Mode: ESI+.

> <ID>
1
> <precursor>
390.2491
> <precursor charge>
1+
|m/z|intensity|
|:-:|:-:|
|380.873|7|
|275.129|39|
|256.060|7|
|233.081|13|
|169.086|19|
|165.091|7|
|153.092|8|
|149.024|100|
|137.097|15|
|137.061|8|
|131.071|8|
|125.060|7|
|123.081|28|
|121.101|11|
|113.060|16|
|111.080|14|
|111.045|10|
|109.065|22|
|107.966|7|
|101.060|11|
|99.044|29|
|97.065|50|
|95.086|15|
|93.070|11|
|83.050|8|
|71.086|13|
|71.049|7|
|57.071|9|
Best ion formula, uncertain: C19H36NO7+. Eluted at 4.2 min.
Fragment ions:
- 57.071 C4H9+
- 71.049 C4H7O+
- 71.086 C5H11+
- 83.050 C5H7O+
- 93.070 C7H9+
- 95.086 C7H11+
- 97.065 C6H9O+
- 99.044 C5H7O2+
- 101.060 C5H9O2+
- 109.065 C7H9O+
- 111.045 C6H7O2+
- 111.080 C7H11O+
- 113.060 C6H9O2+
- 121.101 C9H13+
- 125.060 C7H9O2+
- 131.071 C6H11O3+
- 137.061 C8H9O2+
- 137.097 C9H13O+
- 149.024 C8H5O3+
- 153.092 C9H13O2+
- 165.091 C10H13O2+
- 169.086 C9H13O3+

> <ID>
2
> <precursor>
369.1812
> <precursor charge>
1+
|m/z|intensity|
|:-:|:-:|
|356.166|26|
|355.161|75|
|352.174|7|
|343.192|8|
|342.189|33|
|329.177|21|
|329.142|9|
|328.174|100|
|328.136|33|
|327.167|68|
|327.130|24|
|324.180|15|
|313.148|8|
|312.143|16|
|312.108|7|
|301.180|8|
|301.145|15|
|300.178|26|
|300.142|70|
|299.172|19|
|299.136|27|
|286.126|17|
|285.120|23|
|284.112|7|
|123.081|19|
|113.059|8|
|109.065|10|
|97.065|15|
C21H25N2O4+; most likely C21H24N2O4 as [M+H]+. No structure assigned. Some main peaks are unassigned, so the spectrum may be mixed. Eluted at 4.3 min.

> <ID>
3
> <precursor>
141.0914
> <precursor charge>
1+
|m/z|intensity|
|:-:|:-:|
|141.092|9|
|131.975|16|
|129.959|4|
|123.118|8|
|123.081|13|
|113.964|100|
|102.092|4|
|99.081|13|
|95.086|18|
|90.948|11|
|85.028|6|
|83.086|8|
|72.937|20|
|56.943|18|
C8H13O2+; most likely C8H12O2 as [M+H]+. No structure assigned. Some main peaks are unassigned, so the spectrum may be mixed. Eluted at 4.3 min.

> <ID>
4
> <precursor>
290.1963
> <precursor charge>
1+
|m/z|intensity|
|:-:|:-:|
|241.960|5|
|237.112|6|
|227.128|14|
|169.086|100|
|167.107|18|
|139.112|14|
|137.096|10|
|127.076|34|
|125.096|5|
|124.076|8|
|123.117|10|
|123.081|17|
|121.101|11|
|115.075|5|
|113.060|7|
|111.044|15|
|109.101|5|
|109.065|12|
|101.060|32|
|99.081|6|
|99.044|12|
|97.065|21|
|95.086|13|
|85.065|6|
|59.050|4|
C14H28NO5+; most likely C14H24O5 as [M+NH4]+. No structure assigned. Eluted at 4.3 min.
Fragment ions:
- 59.050 C3H7O+
- 85.065 C5H9O+
- 95.086 C7H11+
- 97.065 C6H9O+
- 99.044 C5H7O2+
- 99.081 C6H11O+
- 101.060 C5H9O2+
- 109.065 C7H9O+
- 109.101 C8H13+
- 111.044 C6H7O2+
- 113.060 C6H9O2+
- 115.075 C6H11O2+
- 121.101 C9H13+
- 123.117 C9H15+
- 125.096 C8H13O+
- 127.076 C7H11O2+
- 137.096 C9H13O+
- 139.112 C9H15O+
- 227.128 C12H19O4+

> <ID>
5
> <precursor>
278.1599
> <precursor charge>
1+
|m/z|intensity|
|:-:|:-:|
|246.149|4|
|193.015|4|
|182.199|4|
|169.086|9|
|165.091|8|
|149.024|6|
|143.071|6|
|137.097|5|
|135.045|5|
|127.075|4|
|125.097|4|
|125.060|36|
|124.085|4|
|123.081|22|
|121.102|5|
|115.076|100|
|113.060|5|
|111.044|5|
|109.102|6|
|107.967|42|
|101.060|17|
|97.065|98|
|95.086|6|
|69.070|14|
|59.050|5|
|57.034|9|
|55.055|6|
C12H24NO6+; most likely C12H20O6 as [M+NH4]+. No structure assigned. Eluted at 4.3 min.
Fragment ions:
- 55.055 C4H7+
- 57.034 C3H5O+
- 59.050 C3H7O+
- 69.070 C5H9+
- 95.086 C7H11+
- 97.065 C6H9O+
- 101.060 C5H9O2+
- 109.102 C8H13+
- 111.044 C6H7O2+
- 113.060 C6H9O2+
- 115.076 C6H11O2+
- 121.102 C9H13+
- 125.060 C7H9O2+
- 125.097 C8H13O+
- 127.075 C7H11O2+
- 135.045 C8H7O2+
- 137.097 C9H13O+
- 143.071 C7H11O3+
- 149.024 C8H5O3+
- 165.091 C10H13O2+
- 169.086 C9H13O3+

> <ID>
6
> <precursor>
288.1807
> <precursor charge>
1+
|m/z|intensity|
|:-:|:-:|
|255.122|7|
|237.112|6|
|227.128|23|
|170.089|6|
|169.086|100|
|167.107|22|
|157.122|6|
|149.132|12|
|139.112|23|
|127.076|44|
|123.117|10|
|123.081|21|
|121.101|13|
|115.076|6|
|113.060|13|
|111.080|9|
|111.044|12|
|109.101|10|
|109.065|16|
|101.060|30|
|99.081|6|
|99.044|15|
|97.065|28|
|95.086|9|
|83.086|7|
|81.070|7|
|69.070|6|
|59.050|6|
C14H26NO5+; most likely C14H22O5 as [M+NH4]+. No structure assigned. Eluted at 4.4 min.
Fragment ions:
- 59.050 C3H7O+
- 69.070 C5H9+
- 81.070 C6H9+
- 83.086 C6H11+
- 95.086 C7H11+
- 97.065 C6H9O+
- 99.044 C5H7O2+
- 99.081 C6H11O+
- 101.060 C5H9O2+
- 109.065 C7H9O+
- 109.101 C8H13+
- 111.044 C6H7O2+
- 111.080 C7H11O+
- 113.060 C6H9O2+
- 115.076 C6H11O2+
- 121.101 C9H13+
- 123.117 C9H15+
- 127.076 C7H11O2+
- 139.112 C9H15O+
- 149.132 C11H17+
- 157.122 C9H17O2+
- 167.107 C10H15O2+
- 169.086 C9H13O3+
- 227.128 C12H19O4+

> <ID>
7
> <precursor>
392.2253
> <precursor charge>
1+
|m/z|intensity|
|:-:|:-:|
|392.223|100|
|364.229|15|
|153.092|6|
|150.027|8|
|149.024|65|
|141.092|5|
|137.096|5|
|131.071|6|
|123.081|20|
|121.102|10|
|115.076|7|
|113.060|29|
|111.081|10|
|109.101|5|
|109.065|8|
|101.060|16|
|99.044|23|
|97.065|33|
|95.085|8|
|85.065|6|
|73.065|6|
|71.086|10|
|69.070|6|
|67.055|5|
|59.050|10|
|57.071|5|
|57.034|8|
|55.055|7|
Tentative formulas, best first: C22H34NO3S+ 0.51. The first would be C22H33NO3S as [M+H]+. Under C22H34NO3S+: fragments: 153.092 C9H13O2+, 149.024 C8H5O3+, 141.092 C8H13O2+, 137.096 C9H13O+, 131.071 C6H11O3+, 121.102 C9H13+, 115.076 C6H11O2+, 113.060 C6H9O2+, 111.081 C7H11O+, 109.101 C8H13+, 109.065 C7H9O+, 101.060 C5H9O2+, 99.044 C5H7O2+, 97.065 C6H9O+, 95.085 C7H11+, 85.065 C5H9O+, 73.065 C4H9O+, 71.086 C5H11+, 69.070 C5H9+, 67.055 C5H7+, 59.050 C3H7O+, 57.071 C4H9+, 57.034 C3H5O+, 55.055 C4H7+. Eluted at 4.4 min.

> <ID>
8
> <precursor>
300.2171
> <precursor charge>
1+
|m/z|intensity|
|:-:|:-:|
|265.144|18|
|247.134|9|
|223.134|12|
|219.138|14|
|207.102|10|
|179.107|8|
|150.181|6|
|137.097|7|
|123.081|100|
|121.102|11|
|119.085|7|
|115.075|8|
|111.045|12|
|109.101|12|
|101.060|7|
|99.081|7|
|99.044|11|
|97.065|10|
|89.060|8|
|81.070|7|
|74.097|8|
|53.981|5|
Best ion formula, uncertain: C16H30NO4+. Eluted at 4.4 min.
Fragment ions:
- 81.070 C6H9+
- 97.065 C6H9O+
- 99.044 C5H7O2+
- 99.081 C6H11O+
- 101.060 C5H9O2+
- 109.101 C8H13+
- 111.045 C6H7O2+
- 115.075 C6H11O2+
- 119.085 C9H11+
- 121.102 C9H13+
- 137.097 C9H13O+
- 219.138 C14H19O2+
- 223.134 C13H19O3+

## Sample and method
Sample origin: Homo sapiens
Acquired on: Q Exactive
Run details: treatment: peroxymonosulfate bleaching; method: C18 LC-MS/MS positive mode DDA, Q Exactive; material: tooth crown (enamel and dentin)
Study: phase 3 300 human teeth samples
Tags: teeth, Specialized metabolites, Bleaching
MassIVE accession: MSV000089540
